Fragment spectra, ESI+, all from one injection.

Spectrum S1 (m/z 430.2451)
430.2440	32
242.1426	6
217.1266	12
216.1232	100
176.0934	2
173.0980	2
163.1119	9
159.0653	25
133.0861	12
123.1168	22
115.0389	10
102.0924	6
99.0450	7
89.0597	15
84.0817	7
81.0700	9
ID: Likely COC(=O)CCC(=O)OCCN1C(C)(C)CC(OC(=O)CCC(=O)OC)CC1(C)C (C21H35NO8, [M+H]+). (p = 0.76). Eluted at 157 s.
Assigned peaks: m/z 430.2440 C21H36NO8+ (precursor) | m/z 216.1232 C10H18NO4+ | m/z 163.1119 C11H15O+ | m/z 159.0653 C7H11O4+ from *CCOC(=O)CCC(=O)OC | m/z 133.0861 C6H13O3+ | m/z 123.1168 C9H15+ | m/z 115.0389 C5H7O3+ from *C(=O)CCC(=O)OC | m/z 102.0924 C5H12NO+ | m/z 99.0450 C5H7O2+ | m/z 89.0597 C4H9O2+ from *CCC(=O)OC | m/z 84.0817 C5H10N+ tetrahydropyridinium (piperidine type) | m/z 81.0700 C6H9+
Candidates for C21H35NO8 [M+H]+, with the chance of each: 0.76 COC(=O)CCC(=O)OCCN1C(C)(C)CC(OC(=O)CCC(=O)OC)CC1(C)C | 0.24 none of these

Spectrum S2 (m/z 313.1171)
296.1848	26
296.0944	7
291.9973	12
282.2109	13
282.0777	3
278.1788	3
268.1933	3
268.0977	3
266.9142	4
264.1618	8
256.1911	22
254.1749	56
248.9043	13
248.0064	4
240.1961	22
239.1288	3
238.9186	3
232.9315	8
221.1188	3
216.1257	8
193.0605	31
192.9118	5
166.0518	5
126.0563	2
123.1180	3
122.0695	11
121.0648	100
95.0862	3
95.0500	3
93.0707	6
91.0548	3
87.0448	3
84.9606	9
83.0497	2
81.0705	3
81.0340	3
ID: Likely formula C17H16N2O4 ([M+H]+, ion C17H17N2O4+). Eluted at 157 s.

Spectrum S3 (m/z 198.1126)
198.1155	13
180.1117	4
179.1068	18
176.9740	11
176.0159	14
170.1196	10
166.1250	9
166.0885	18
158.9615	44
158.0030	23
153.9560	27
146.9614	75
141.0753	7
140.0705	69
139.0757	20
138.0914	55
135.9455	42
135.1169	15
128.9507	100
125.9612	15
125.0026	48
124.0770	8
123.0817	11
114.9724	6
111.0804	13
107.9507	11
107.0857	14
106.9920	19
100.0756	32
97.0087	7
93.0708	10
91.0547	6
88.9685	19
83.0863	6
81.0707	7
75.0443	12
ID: Tentative composition C10H16NO3+. Possibly formed in the source. Some main peaks are unassigned, so the spectrum may be mixed. Eluted at 158 s.

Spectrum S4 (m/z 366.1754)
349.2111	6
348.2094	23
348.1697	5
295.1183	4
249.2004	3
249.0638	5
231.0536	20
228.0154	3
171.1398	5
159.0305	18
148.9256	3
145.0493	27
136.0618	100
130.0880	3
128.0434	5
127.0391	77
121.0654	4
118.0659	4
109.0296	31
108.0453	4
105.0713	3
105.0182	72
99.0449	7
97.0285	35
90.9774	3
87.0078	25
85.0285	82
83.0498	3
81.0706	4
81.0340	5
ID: Composition C15H28NO9+; not identified further. (p = 0.98). Eluted at 163 s.
Assigned peaks: m/z 159.0305 C9H5NO2+• | m/z 145.0493 C6H9O4+ | m/z 127.0391 C6H7O3+ | m/z 121.0654 C8H9O+ | m/z 105.0182 C3H5O4+ | m/z 99.0449 C5H7O2+ | m/z 97.0285 C5H5O2+ | m/z 87.0078 C3H3O3+ | m/z 85.0285 C4H5O2+ | m/z 81.0340 C5H5O+

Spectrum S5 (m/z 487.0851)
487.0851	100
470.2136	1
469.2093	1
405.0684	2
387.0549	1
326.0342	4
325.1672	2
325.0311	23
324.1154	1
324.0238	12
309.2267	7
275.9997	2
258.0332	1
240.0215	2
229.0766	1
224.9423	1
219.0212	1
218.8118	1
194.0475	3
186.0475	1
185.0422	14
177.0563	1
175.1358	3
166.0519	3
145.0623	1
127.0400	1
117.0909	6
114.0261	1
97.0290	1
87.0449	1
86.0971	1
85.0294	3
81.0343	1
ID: Likely formula C21H20O12 ([M+Na]+, ion C21H20NaO12+). This scan alone may not settle the call. (p = 0.80). Eluted at 154 s.
Assigned peaks: m/z 487.0851 C21H20NaO12+ (precursor) | m/z 325.0311 C15H10NaO7+ | m/z 324.0238 C15H9NaO7+• | m/z 185.0422 C6H10NaO5+ | m/z 145.0623 C8H10NaO+ | m/z 127.0400 C6H7O3+ | m/z 117.0909 C6H13O2+ | m/z 85.0294 C4H5O2+
Candidates for C21H20O12 [M+Na]+, with the chance of each: 0.35 Hyperoside, O=c1c(OC2OC(CO)C(O)C(O)C2O)c(-c2ccc(O)c(O)c2)oc2cc(O)cc(O)c12 | 0.04 O=c1cc2oc(-c3ccc(O)c(O)c3)c(OC3OC(CO)C(O)C(O)C3O)c(O)c-2c(O)c1 | 0.03 Spiraeoside, O=c1c(O)c(-c2ccc(OC3OC(CO)C(O)C(O)C3O)c(O)c2)oc2cc(O)cc(O)c12 | 0.58 none of these

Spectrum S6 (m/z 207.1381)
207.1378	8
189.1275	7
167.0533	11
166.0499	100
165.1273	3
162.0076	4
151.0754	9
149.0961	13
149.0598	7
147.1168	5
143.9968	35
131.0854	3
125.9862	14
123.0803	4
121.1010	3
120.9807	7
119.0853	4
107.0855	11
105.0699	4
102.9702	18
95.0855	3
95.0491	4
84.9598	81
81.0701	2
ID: Composition C13H19O2+; not identified further. This scan alone may not settle the call. Some main peaks are unassigned, so the spectrum may be mixed. Eluted at 161 s.

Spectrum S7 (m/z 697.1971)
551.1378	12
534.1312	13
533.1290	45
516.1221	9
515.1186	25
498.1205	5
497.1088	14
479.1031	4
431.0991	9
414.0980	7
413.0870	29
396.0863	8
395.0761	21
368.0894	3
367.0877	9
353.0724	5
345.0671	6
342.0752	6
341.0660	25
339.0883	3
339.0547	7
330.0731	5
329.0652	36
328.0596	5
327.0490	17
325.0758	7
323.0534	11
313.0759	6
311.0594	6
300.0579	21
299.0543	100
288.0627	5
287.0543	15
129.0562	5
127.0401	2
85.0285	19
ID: Tentative composition C31H37O18+. (p = 0.61). Eluted at 161 s.
Assigned peaks: m/z 551.1378 C25H27O14+ | m/z 533.1290 C25H25O13+ | m/z 515.1186 C25H23O12+ | m/z 431.0991 C21H19O10+ | m/z 413.0870 C21H17O9+ | m/z 395.0761 C21H15O8+ | m/z 367.0877 C13H19O12+ | m/z 353.0724 C12H17O12+ | m/z 345.0671 C10H17O13+ | m/z 341.0660 C18H13O7+ | m/z 339.0547 C11H15O12+ | m/z 329.0652 C17H13O7+ | m/z 327.0490 C17H11O7+ | m/z 325.0758 C11H17O11+ | m/z 323.0534 C18H11O6+ | m/z 313.0759 C10H17O11+ | m/z 311.0594 C10H15O11+ | m/z 299.0543 C16H11O6+ | m/z 287.0543 C15H11O6+ | m/z 85.0285 C4H5O2+

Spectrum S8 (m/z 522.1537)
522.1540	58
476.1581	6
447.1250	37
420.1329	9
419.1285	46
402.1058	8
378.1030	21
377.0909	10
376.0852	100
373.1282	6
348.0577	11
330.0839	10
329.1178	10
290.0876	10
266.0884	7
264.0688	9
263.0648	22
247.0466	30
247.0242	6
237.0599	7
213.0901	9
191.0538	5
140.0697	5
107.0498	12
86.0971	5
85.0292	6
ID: By mass alone: 107.0498 C7H7O+, 86.0971 C5H12N+, 85.0292 C4H5O2+. Eluted at 162 s.

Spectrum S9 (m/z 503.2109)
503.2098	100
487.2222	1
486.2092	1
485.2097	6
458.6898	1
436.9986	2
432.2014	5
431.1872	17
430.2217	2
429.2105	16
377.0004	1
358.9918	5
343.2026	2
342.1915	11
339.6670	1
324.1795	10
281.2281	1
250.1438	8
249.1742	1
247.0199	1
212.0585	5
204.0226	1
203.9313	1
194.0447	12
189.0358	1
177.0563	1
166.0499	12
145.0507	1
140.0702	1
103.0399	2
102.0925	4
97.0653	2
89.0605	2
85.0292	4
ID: Precursor loses C2H2O3 to 429.2105. By mass alone: 103.0399 C4H7O3+, 97.0653 C6H9O+, 89.0605 C4H9O2+, 85.0292 C4H5O2+. Eluted at 157 s.

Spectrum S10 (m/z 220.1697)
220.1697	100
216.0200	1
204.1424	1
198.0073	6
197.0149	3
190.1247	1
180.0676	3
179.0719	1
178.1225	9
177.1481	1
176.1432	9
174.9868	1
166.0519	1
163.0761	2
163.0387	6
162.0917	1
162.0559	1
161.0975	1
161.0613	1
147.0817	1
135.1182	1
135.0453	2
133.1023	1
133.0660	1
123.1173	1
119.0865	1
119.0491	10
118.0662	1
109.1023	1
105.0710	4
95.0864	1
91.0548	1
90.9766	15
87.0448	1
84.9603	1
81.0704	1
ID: Likely formula C14H21NO ([M+H]+, ion C14H22NO+). Eluted at 157 s.

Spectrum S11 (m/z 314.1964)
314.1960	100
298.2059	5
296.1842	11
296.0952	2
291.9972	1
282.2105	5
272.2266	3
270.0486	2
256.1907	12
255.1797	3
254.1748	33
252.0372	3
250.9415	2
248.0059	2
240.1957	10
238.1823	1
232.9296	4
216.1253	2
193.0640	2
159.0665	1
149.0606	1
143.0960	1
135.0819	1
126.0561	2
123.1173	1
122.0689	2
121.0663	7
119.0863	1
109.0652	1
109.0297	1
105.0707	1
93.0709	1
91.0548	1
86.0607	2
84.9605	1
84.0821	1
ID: Tentative composition C16H28NO5+. This scan alone may not settle the call. (p = 0.80). Eluted at 157 s.
Assigned peaks: m/z 314.1960 C16H28NO5+ (precursor) | m/z 296.1842 C16H26NO4+ | m/z 256.1907 C14H26NO3+ | m/z 254.1748 C14H24NO3+ | m/z 240.1957 C14H26NO2+ | m/z 123.1173 C9H15+ | m/z 119.0863 C9H11+ | m/z 86.0607 C4H8NO+

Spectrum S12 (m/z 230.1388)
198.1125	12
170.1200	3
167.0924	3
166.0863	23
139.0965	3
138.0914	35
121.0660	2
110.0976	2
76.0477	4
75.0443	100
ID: Likely formula C11H19NO4 ([M+H]+, ion C11H20NO4+). (p = 0.76). Eluted at 158 s.
Assigned peaks: m/z 198.1125 C10H16NO3+ | m/z 166.0863 C9H12NO2+ | m/z 138.0914 C8H12NO+ | m/z 75.0443 C3H7O2+

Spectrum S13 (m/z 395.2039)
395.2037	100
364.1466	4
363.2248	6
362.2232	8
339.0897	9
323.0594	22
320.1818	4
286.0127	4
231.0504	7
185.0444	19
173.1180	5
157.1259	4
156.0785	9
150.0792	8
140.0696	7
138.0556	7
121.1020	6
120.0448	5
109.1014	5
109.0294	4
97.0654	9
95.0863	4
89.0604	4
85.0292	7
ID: Composition C19H32NaO7+; not identified further. This ion alone may not settle the call. Eluted at 163 s.

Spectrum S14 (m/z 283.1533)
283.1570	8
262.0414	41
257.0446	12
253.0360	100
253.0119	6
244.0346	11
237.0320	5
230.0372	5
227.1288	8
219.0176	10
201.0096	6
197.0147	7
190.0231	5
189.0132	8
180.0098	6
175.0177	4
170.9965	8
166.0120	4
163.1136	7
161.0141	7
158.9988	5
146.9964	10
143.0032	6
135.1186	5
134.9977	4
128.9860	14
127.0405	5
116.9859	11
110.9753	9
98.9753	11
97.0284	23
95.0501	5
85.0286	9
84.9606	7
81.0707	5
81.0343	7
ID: Probably not a sample metabolite as such: calcium adduct ion, CaC9H27N2O5+. (p = 0.58). Eluted at 163 s.

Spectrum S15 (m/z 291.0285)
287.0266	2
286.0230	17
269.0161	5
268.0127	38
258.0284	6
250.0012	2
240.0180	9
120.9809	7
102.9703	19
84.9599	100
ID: Probably not a sample metabolite as such: calcium adduct ion, CaC11H11N2O5+. (p = 0.65). Eluted at 154 s.

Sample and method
Sample origin: Zea mays with Bacillus subtilis
Mass spectrometer: Q-Exactive
Preparation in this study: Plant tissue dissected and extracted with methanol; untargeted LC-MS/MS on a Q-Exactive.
Extract: methanol
Treatment: Bacillus subtilis inoculation
Material: corn plant tissue
Study: Corn-Bacillus Interaction V
Accession: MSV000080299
